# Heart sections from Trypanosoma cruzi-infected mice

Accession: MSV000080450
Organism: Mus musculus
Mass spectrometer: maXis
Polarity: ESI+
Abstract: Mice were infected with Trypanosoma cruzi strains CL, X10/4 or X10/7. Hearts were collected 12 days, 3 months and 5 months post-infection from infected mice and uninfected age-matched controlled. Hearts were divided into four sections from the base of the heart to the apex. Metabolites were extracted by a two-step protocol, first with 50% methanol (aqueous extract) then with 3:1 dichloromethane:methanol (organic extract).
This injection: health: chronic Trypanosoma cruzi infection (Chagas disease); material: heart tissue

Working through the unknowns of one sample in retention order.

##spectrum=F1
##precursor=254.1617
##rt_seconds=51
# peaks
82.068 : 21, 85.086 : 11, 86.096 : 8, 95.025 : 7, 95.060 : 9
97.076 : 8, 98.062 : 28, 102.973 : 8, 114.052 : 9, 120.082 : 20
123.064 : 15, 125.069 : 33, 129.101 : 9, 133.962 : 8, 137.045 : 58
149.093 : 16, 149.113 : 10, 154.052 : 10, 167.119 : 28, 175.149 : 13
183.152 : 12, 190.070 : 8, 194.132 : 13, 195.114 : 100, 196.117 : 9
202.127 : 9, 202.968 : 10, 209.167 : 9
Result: By mass alone: 167.119 C9H15N2O+, 86.096 C5H12N+. Formula: undetermined. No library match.

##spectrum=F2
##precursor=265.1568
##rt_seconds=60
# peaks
76.025 : 4, 77.037 : 3, 80.051 : 3, 84.079 : 3, 91.054 : 3
95.072 : 4, 100.077 : 27 <C5H10NO+ loss of C9H11NO2>, 101.077 : 3, 103.056 : 19 <C8H7+ loss of C6H14N2O3>, 105.072 : 3
120.081 : 100 <C8H10N+ loss of C6H11NO3>, 122.054 : 4, 126.025 : 3, 131.050 : 4, 133.067 : 4
137.048 : 9, 148.064 : 4, 152.052 : 3, 157.066 : 4, 164.987 : 4
166.087 : 7 <C9H12NO2+ loss of C5H9NO>, 183.027 : 4, 184.963 : 5, 190.952 : 9, 206.935 : 4
239.049 : 4, 244.165 : 3, 244.968 : 3
Result: Likely formula C14H20N2O3 ([M+H]+, ion C14H21N2O3+). Class: Carboxylic acids and derivatives. (p = 0.78)

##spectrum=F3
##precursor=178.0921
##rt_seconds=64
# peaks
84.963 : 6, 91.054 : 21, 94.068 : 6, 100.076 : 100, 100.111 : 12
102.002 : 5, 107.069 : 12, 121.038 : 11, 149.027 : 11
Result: By mass alone: 107.069 C4H11O3+. Formula: undetermined. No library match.

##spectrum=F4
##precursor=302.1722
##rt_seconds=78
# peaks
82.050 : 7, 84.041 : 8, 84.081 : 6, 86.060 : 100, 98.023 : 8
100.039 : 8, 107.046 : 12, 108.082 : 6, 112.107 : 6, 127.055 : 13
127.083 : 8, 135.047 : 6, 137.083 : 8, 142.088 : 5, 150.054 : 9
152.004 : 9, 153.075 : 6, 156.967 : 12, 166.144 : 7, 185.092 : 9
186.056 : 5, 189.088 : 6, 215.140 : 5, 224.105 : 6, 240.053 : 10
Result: By mass alone: 108.082 C7H10N+, 86.060 C4H8NO+, 84.081 C5H10N+. Formula: undetermined. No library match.

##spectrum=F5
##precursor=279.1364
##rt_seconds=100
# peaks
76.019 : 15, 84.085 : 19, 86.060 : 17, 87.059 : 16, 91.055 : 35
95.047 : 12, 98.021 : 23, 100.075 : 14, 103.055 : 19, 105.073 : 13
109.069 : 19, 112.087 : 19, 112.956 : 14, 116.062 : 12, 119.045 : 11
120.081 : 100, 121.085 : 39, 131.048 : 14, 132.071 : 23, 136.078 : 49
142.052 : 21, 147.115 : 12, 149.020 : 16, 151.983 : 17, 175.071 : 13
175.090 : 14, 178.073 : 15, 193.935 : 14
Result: By mass alone: 120.081 C8H10N+, 103.055 C8H7+, 91.055 C7H7+, 86.060 C4H8NO+. Formula: undetermined. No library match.

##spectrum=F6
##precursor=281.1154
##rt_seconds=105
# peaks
74.936 : 10, 79.050 : 11, 81.069 : 12 <C6H9+>, 84.081 : 16 <C5H10N+ loss of C8H7NO5>, 88.039 : 15 <C3H6NO2+ loss of C10H11NO3>
90.947 : 10, 91.054 : 18 <C7H7+ loss of C6H10N2O5>, 94.036 : 10, 100.074 : 10, 103.053 : 34 <C8H7+ loss of C5H10N2O5>
104.057 : 13, 105.046 : 12 <C6H5N2+ loss of C7H12O5>, 107.050 : 10 <C7H7O+ loss of C6H10N2O4>, 119.081 : 10 <C4H11N2O2+ loss of C9H6O3>, 120.082 : 100 <C8H10N+ loss of C5H7NO5>
121.030 : 11 <C7H5O2+ loss of C6H12N2O3>, 121.083 : 13, 125.966 : 17, 126.971 : 12, 130.065 : 12 <C9H8N+ loss of C4H9NO5>
132.012 : 11, 133.071 : 11, 136.076 : 40 <C8H10NO+ loss of C5H7NO4>, 144.085 : 12, 149.025 : 11 <C8H5O3+ loss of C5H12N2O2>
176.063 : 13, 246.081 : 12, 266.932 : 10
Result: Ion formula probably C13H17N2O5+. Class: Carboxylic acids and derivatives. (p = 0.58).
Structure candidates for C13H16N2O5 [M+H]+, most likely first: 31% H-phe-asp-oh, NC(Cc1ccccc1)C(=O)NC(CC(=O)O)C(=O)O | 6% Asp-Phe, NC(CC(=O)O)C(=O)NC(Cc1ccccc1)C(=O)O | 63% other

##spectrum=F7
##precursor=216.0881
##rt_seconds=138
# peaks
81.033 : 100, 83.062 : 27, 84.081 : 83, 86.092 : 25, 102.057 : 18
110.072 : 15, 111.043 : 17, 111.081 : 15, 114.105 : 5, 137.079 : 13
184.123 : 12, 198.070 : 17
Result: Ranked ion formulas (unconfirmed): C10H10N5O+, score 0.71; C9H14NO5+, score 0.27. Assuming C10H10N5O+: fragments: 83.062 C4H7N2+, 81.033 C5H5O+. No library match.

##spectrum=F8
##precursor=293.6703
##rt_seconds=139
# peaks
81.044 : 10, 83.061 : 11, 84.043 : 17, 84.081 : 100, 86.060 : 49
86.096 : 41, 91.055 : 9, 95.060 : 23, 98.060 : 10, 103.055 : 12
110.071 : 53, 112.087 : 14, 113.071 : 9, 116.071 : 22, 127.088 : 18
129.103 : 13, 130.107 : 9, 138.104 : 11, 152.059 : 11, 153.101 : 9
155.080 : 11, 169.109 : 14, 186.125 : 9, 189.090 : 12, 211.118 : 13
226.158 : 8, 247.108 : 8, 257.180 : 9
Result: By mass alone: 91.055 C7H7+, 86.096 C5H12N+, 86.060 C4H8NO+, 84.081 C5H10N+, 83.061 C4H7N2+. Formula: undetermined. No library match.

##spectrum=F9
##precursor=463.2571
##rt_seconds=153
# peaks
76.022 : 27 <C2H6NS+>, 84.044 : 81 <C4H6NO+>, 84.080 : 13 <C5H10N+>, 85.040 : 26 <C3H5N2O+>, 86.095 : 94 <C5H12N+>
87.101 : 11, 91.056 : 8 <C4H11S+>, 93.069 : 11 <C7H9+>, 100.023 : 9 <C4H6NS+>, 107.087 : 10 <C8H11+>
109.101 : 17 <C8H13+>, 116.071 : 22 <C5H10NO2+>, 119.084 : 10 <C9H11+>, 120.082 : 100 <C8H10N+>, 129.068 : 10 <C5H9N2O2+>
130.049 : 23, 131.045 : 14 <C4H7N2O3+>, 136.068 : 10, 142.031 : 14, 144.082 : 23 <C10H10N+>
145.059 : 8, 153.096 : 9, 162.023 : 8 <C5H8NO3S+>, 162.087 : 11 <C5H12N3O3+>, 177.033 : 29
207.115 : 57, 231.056 : 10, 348.190 : 8 <C18H26N3O4+ loss of C2H13NO2S>
Result: Ion formula probably C20H39N4O6S+. This spectrum alone may not be enough to confirm it. (p = 0.62)

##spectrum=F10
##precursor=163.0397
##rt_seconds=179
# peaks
77.038 : 37 <C6H5+ loss of C3H2O3>, 79.056 : 8, 81.033 : 6 <C5H5O+ loss of C4H2O2>, 91.054 : 3, 92.027 : 60
95.052 : 34, 105.045 : 100, 106.044 : 6, 107.049 : 4, 116.072 : 6
120.025 : 17, 133.029 : 31 <C8H5O2+ loss of CH2O>, 135.044 : 46 <C8H7O2+ loss of CO>, 136.042 : 4, 138.128 : 6
139.038 : 6, 145.063 : 6, 150.042 : 5, 163.040 : 91 <C9H7O3+ (precursor)>
Result: The ion is C9H7O3+. May be an in-source fragment. (p = 0.98)

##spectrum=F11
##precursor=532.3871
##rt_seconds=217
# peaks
81.070 : 28 <C6H9+>, 86.097 : 26, 89.060 : 65, 91.052 : 35, 93.071 : 39 <C7H9+>
95.048 : 19 <C6H7O+>, 98.060 : 12, 104.059 : 13, 105.045 : 15, 107.052 : 27
107.085 : 29 <C8H11+>, 116.997 : 13, 117.070 : 13 <C9H9+>, 118.077 : 24, 119.076 : 19
121.065 : 100 <C8H9O+>, 132.093 : 13, 134.105 : 13, 135.079 : 29, 142.059 : 17
145.069 : 14, 173.056 : 13, 179.127 : 15 <C8H19O4+>, 233.194 : 76, 277.222 : 25
296.054 : 13, 515.363 : 15 <C28H51O8+ loss of NH3>, 532.387 : 75 <C28H54NO8+ (precursor)>
Result: The ion is C28H54NO8+. A better scan would help confirm this. (p = 0.96)
